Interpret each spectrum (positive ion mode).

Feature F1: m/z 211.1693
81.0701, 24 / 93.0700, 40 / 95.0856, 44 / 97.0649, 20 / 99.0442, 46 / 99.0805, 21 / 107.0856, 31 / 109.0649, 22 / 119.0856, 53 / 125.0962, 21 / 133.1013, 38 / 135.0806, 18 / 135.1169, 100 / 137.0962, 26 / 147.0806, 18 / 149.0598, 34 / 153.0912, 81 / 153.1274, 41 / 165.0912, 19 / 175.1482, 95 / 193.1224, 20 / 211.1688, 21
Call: Mass differences fit 2 H2O to 175.1482. Ion C13H23O2+, likely [M+H]+ of C13H22O2; structure open. Eluted at 4.3 min.

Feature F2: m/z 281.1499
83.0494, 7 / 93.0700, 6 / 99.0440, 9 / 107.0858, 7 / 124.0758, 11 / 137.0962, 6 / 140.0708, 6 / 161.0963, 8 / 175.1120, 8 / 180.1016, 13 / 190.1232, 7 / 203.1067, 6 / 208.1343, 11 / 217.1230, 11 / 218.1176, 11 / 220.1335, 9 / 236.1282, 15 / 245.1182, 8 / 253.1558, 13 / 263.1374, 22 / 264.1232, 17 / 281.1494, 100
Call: Mass differences fit NH3 to 264.1232, CO to 253.1558, CH3NO to 236.1282. Best ion formula, uncertain: C14H21N2O4+. This scan alone may not settle the call. Eluted at 3.9 min.

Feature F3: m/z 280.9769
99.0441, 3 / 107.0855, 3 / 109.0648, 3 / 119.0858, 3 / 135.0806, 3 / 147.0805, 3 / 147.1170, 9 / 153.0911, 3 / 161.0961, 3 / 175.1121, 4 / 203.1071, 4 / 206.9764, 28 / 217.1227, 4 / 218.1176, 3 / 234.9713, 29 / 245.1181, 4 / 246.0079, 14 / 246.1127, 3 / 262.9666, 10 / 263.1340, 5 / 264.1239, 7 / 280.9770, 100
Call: Mass differences fit H2O to 262.9666, CH2O2 to 234.9713, C2H2O3 to 206.9764. Best ion formula, uncertain: C13H7Cl2O3+. Eluted at 4.1 min.

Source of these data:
Source given for the study: environmental samples
Acquired on: Q Exactive
Study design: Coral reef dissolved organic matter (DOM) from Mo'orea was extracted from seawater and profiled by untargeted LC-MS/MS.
Setting: coral reef, Mo'orea
Method: Q Exactive LC-MS/MS, PPL extract
Material: seawater DOM (PPL extract)
Study: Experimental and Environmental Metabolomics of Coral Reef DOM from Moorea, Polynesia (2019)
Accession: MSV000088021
